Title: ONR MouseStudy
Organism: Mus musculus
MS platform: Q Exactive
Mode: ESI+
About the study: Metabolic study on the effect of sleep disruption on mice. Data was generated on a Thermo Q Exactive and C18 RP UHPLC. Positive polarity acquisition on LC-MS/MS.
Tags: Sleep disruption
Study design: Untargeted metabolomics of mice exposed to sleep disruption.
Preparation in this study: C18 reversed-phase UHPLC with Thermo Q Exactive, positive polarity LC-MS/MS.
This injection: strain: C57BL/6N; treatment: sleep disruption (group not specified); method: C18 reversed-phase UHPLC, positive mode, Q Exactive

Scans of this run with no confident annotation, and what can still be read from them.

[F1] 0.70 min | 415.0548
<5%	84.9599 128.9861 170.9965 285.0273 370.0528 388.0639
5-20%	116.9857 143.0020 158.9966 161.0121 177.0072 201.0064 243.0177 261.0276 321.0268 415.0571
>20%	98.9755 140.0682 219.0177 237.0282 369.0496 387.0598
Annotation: Reads as metal adduct ion.

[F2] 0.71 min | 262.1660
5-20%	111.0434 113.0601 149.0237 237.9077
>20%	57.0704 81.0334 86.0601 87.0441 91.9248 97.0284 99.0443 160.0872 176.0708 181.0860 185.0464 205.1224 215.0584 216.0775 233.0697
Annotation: Fragments with one fitting formula: 113.0601 C6H9O2+, 99.0443 C5H7O2+, 87.0441 C4H7O2+, 86.0601 C4H8NO+, 57.0704 C4H9+. Formula: undetermined. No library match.

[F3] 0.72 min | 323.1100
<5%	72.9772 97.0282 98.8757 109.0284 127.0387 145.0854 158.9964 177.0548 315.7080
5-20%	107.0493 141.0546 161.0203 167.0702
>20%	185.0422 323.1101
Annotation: Ion formula probably C14H20NaO7+.
Peak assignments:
  m/z 323.1101 C14H20NaO7+ precursor
  m/z 185.0422 C6H10NaO5+
  m/z 177.0548 C10H9O3+
  m/z 167.0702 C9H11O3+
  m/z 161.0203 C7H6NaO3+
  m/z 145.0854 C7H13O3+
  m/z 141.0546 C7H9O3+
  m/z 127.0387 C6H7O3+
  m/z 109.0284 C6H5O2+
  m/z 107.0493 C7H7O+
  m/z 97.0282 C5H5O2+
